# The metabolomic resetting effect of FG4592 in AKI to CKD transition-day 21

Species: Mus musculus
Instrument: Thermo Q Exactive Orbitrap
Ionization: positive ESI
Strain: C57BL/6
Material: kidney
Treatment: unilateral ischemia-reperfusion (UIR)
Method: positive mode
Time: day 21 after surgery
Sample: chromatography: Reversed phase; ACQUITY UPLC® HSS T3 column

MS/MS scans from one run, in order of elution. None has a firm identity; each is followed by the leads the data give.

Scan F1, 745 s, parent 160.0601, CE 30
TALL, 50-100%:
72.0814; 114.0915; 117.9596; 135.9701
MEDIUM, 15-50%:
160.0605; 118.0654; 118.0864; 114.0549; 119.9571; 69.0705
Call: Ion formula probably C6H10NO4+. Much of the strong signal is not assigned to this ion. The spectrum may be mixed.

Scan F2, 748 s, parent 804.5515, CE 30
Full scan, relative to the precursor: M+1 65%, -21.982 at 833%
TALL, 50-100%:
146.9816 [C2H5NaO4P+]; 184.0732
MEDIUM, 15-50%:
86.0968 [C5H12N+]; 621.4862; 599.5029
SHORT, 0-15%:
67.0548 [C5H7+]; 95.0857 [C7H11+]
Call: C44H80NNaO8P+; most likely C44H80NO8P as [M+Na]+. No structure assigned. (p = 0.73)

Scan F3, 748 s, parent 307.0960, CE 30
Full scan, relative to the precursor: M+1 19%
TALL, 50-100%:
121.0285 [C7H5O2+]; 307.0963 [C19H15O4+ precursor]
MEDIUM, 15-50%:
213.0546 [C13H9O3+ loss of C6H6O]; 129.0730; 171.1196
SHORT, 0-15%:
133.1042; 143.0888
Call: Ion formula probably C19H15O4+. (p = 0.70).
Ranked candidates for C19H14O4 [M+H]+: Cc1ccc2occ(C=CC(=O)c3ccccc3O)c(=O)c2c1, p=16%; none of these, p=84%

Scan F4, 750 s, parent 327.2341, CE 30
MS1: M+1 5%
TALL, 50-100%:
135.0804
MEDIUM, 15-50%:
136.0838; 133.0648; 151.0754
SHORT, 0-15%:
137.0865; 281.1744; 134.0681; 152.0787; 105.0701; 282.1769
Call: Fragments with one fitting formula: 105.0701 C8H9+. No confident formula. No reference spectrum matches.

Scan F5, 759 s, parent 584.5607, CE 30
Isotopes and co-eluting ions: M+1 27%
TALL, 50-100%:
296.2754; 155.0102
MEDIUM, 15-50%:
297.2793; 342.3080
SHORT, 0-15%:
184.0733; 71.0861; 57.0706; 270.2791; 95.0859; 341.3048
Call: Fragments with one fitting formula: 95.0859 C7H11+, 71.0861 C5H11+, 57.0706 C4H9+. No confident formula. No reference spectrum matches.

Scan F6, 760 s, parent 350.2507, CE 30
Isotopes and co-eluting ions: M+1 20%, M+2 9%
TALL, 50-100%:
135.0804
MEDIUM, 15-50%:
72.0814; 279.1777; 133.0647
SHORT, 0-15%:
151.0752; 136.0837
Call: Tentative formulas, best first: C21H36NOS+ (score 0.67, explains 78%). The first would be C21H35NOS as [M+H]+. Under C21H36NOS+: fragments: 279.1777 C17H27OS+, 135.0804 C9H11O+, 133.0647 C9H9O+, 72.0814 C4H10N+. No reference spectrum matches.

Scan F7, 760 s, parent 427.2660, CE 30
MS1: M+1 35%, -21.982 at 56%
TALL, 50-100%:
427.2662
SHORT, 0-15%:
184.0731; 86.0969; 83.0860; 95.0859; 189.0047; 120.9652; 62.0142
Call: Fragments with one fitting formula: 95.0859 C7H11+, 86.0969 C5H12N+, 83.0860 C6H11+. No confident formula. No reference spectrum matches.

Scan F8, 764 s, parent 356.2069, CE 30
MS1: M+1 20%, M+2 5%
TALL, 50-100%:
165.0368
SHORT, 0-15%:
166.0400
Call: Tentative formulas, best first: C19H34NOS2+ (score 0.28, explains 78%). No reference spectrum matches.

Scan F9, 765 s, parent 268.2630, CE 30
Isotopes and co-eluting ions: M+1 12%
TALL, 50-100%:
268.2633 [C17H34NO+ precursor]
SHORT, 0-15%:
100.0760 [C5H10NO+]; 136.0617; 86.0605 [C4H8NO+]; 238.2530 [C16H32N+ loss of CH2O]; 250.2530 [C17H32N+ loss of H2O]; 81.0703 [C6H9+]; 57.0706 [C4H9+]; 95.0858 [C7H11+]; 83.0859 [C6H11+]
Call: Ion formula C17H34NO+; adduct and structure open. This scan alone may not settle the call. (p = 0.93)

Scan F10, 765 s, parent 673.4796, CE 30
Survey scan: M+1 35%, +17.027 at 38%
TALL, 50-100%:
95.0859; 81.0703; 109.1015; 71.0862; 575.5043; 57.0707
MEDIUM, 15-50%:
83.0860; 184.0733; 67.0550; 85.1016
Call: Mass differences fit H3PO4 to 575.5043. Tentative formulas, best first: C37H70O8P+ (score 0.89, explains 86%). The first would be C37H69O8P as [M+H]+. Under C37H70O8P+: fragment formulas: 575.5043 C37H67O4+, 109.1015 C8H13+, 95.0859 C7H11+, 85.1016 C6H13+, 83.0860 C6H11+, 81.0703 C6H9+, 71.0862 C5H11+, 67.0550 C5H7+, 57.0707 C4H9+. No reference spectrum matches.

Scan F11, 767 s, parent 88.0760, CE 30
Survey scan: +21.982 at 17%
TALL, 50-100%:
60.0451 [C2H6NO+ loss of C2H4]
MEDIUM, 15-50%:
88.0761 [C4H10NO+ precursor]
SHORT, 0-15%:
71.0133; 72.0450 [C3H6NO+ loss of CH4]; 70.0657 [C4H8N+ loss of H2O]
Call: C4H10NO+; most likely C4H9NO as [M+H]+. No structure assigned. (p = 0.78).
Ranked candidates for C4H9NO [M+H]+: N-ethylacetamide, CCNC(C)=O, p=37%; Butyramide, CCCC(N)=O, p=8%; none of these, p=55%

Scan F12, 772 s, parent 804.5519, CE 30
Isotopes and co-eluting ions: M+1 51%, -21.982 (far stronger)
TALL, 50-100%:
146.9816 [C2H5NaO4P+]; 184.0733
MEDIUM, 15-50%:
86.0969 [C5H12N+]; 621.4851
SHORT, 0-15%:
599.5026; 95.0859 [C7H11+]; 81.0703 [C6H9+]; 185.0765; 104.1073 [C5H14NO+]; 67.0549 [C5H7+]
Call: C44H80NNaO8P+; most likely C44H80NO8P as [M+Na]+. No structure assigned. (p = 0.74)

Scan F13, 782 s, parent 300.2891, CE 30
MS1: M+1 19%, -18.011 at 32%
TALL, 50-100%:
282.2790 [C18H36NO+ loss of H2O]
MEDIUM, 15-50%:
300.2895 [C18H38NO2+ precursor]
SHORT, 0-15%:
283.2823; 100.0760 [C5H10NO+]
Call: Tentatively the lipid SPB 18:1;O2 (C18H37NO2, [M+H]+). (p = 0.57)

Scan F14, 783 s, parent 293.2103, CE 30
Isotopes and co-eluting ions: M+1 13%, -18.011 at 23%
TALL, 50-100%:
275.1994; 81.0704 [C6H9+]; 109.1012 [C8H13+]
MEDIUM, 15-50%:
119.0854 [C9H11+]; 107.0861 [C8H11+]; 121.1009 [C9H13+]; 85.0653 [C5H9O+]; 93.0703 [C7H9+]; 293.2092 [C18H29O3+ precursor]; 151.1117 [C10H15O+]
Call: Ion formula C18H29O3+; adduct and structure open. (p = 0.99)

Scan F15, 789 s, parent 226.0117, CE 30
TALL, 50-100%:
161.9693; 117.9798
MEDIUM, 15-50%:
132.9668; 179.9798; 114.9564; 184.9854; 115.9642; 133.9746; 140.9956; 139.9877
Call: Reads as inorganic or metal-containing ion. (p = 0.80)

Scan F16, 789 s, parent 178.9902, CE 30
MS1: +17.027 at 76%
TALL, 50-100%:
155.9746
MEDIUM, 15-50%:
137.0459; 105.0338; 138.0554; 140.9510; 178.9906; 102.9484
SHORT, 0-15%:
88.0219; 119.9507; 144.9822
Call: Reads as inorganic or metal-containing ion. (p = 0.65)

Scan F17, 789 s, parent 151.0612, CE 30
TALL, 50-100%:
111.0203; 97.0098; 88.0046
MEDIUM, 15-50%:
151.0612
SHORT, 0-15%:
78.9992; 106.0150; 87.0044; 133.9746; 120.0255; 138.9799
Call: Ion formula probably C6H7N4O+. The call may need more than this one scan. Much of the strong signal is not assigned to this ion.

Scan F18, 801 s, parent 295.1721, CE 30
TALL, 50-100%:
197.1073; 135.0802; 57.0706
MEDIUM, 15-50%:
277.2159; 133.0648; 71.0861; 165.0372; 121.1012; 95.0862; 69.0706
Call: Fragments with one fitting formula: 121.1012 C9H13+, 95.0862 C7H11+, 71.0861 C5H11+, 69.0706 C5H9+, 57.0706 C4H9+. No confident formula. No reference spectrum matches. The spectrum may be mixed.

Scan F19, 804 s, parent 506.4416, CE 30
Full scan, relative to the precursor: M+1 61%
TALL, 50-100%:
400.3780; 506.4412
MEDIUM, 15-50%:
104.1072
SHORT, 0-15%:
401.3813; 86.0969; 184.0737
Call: Fragments with one fitting formula: 104.1072 C5H14NO+, 86.0969 C5H12N+. Often a marker: 104.1072 (choline); isomers are possible. Tentative formulas, best first: C28H60NO6+ (score 0.76, explains 75%). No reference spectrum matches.

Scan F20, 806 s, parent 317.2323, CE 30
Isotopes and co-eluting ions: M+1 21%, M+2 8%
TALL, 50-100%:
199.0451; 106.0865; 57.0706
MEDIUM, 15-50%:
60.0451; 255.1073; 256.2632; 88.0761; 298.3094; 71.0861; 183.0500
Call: Fragments with one fitting formula: 106.0865 C4H12NO2+, 88.0761 C4H10NO+, 71.0861 C5H11+, 60.0451 C2H6NO+, 57.0706 C4H9+. No confident formula. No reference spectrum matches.

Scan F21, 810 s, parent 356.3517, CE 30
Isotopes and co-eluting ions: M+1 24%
TALL, 50-100%:
356.3518 [C22H46NO2+ precursor]
SHORT, 0-15%:
338.3413 [C22H44NO+ loss of H2O]; 106.0865 [C4H12NO2+]; 88.0761 [C4H10NO+]; 70.0657 [C4H8N+]; 83.0860 [C6H11+]; 69.0705 [C5H9+]
Call: Tentatively n-oleyldiethanolamine, CCCCCCCCC=CCCCCCCCCN(CCO)CCO or a related isomer (C22H45NO2, [M+H]+). (p = 0.70).
Ranked candidates for C22H45NO2 [M+H]+: n-oleyldiethanolamine, CCCCCCCCC=CCCCCCCCCN(CCO)CCO, p=70%; none of these, p=30%

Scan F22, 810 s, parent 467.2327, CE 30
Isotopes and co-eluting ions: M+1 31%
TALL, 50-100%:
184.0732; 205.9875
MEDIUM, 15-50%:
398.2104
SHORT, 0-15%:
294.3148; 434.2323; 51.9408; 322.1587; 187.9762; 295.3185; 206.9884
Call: No confident formula. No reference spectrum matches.

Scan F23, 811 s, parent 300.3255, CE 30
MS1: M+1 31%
TALL, 50-100%:
300.3259 [C19H42NO+ precursor]
SHORT, 0-15%:
57.0706 [C4H9+]; 71.0861 [C5H11+]; 282.2796; 85.1018 [C6H13+]; 76.0762 [C3H10NO+]; 62.0607 [C2H8NO+]; 58.0659 [C3H8N+]; 95.0858 [C7H11+]; 83.0861 [C6H11+]
Call: Ion formula probably C19H42NO+. (p = 0.84)

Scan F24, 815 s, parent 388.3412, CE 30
TALL, 50-100%:
132.1019 [C6H14NO2+]; 283.2631 [C18H35O2+]
SHORT, 0-15%:
388.3384 [C22H46NO4+ precursor]; 150.1125 [C6H16NO3+]; 88.0762 [C4H10NO+]; 70.0658 [C4H8N+]; 284.2662; 114.0914 [C6H12NO+]; 95.0860 [C7H11+]; 81.0703 [C6H9+]
Call: Tentatively 2-[bis(2-hydroxyethyl)amino]ethyl hexadecanoate, CCCCCCCCCCCCCCCC(=O)OCCN(CCO)CCO or a related isomer (C22H45NO4, [M+H]+). Likely class: Fatty Acyls. (p = 0.70).
Ranked candidates for C22H45NO4 [M+H]+: 2-[bis(2-hydroxyethyl)amino]ethyl hexadecanoate, CCCCCCCCCCCCCCCC(=O)OCCN(CCO)CCO, p=70%; none of these, p=30%

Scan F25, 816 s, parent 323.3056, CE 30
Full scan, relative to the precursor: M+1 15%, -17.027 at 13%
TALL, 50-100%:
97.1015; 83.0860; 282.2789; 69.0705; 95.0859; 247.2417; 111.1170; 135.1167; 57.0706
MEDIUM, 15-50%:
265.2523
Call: Tentative formulas, best first: C20H39N2O+ (score 0.59, explains 100%). Under C20H39N2O+: main product ions: 282.2789 C18H36NO+, 265.2523 C18H33O+, 247.2417 C18H31+, 135.1167 C10H15+, 111.1170 C8H15+, 97.1015 C7H13+, 95.0859 C7H11+, 83.0860 C6H11+, 69.0705 C5H9+, 57.0706 C4H9+. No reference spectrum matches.

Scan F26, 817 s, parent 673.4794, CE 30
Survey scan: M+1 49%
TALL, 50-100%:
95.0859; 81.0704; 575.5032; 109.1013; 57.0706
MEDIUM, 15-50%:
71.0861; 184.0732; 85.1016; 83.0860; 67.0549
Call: Mass differences fit H3PO4 to 575.5032. Tentative formulas, best first: C37H70O8P+ (score 0.90, explains 100%). The first would be C37H69O8P as [M+H]+. Under C37H70O8P+: peaks explained: 575.5032 C37H67O4+, 109.1013 C8H13+, 95.0859 C7H11+, 85.1016 C6H13+, 83.0860 C6H11+, 81.0704 C6H9+, 71.0861 C5H11+, 67.0549 C5H7+, 57.0706 C4H9+. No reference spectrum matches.

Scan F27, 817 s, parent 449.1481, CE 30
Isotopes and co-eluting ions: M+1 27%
TALL, 50-100%:
337.0233 [C11H15O8P2+]; 393.0858 [C15H23O8P2+ loss of C4H8]
MEDIUM, 15-50%:
260.9921 [C5H11O8P2+]; 57.0706 [C4H9+]; 83.0496 [C5H7O+]
SHORT, 0-15%:
449.1482 [C19H31O8P2+ precursor]; 394.0902; 147.1169 [C11H15+]; 338.0280
Call: Tentatively CC(C)(C)c1ccc(OP2(=O)OCC3(COP(=O)(O)OC3)CO2)c(C(C)(C)C)c1 (C19H30O8P2, [M+H]+). (p = 0.53).
Ranked candidates for C19H30O8P2 [M+H]+: CC(C)(C)c1ccc(OP2(=O)OCC3(COP(=O)(O)OC3)CO2)c(C(C)(C)C)c1, p=53%; none of these, p=47%

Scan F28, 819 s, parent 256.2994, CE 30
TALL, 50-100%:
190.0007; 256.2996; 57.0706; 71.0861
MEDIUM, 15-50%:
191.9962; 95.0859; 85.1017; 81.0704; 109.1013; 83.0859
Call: Ion formula probably C17H38N+. The spectrum may be mixed.

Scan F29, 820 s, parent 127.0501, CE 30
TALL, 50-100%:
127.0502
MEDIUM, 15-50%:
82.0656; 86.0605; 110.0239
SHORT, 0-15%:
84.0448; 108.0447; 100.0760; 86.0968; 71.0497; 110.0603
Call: C5H7N2O2+; most likely C5H6N2O2 as [M+H]+. No structure assigned.

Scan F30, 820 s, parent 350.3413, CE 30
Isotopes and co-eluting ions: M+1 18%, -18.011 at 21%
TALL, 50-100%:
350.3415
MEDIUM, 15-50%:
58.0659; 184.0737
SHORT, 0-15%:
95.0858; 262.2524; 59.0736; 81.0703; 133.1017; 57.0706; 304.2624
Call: Fragments with one fitting formula: 133.1017 C10H13+, 95.0858 C7H11+, 81.0703 C6H9+, 58.0659 C3H8N+, 57.0706 C4H9+. No confident formula. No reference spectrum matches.
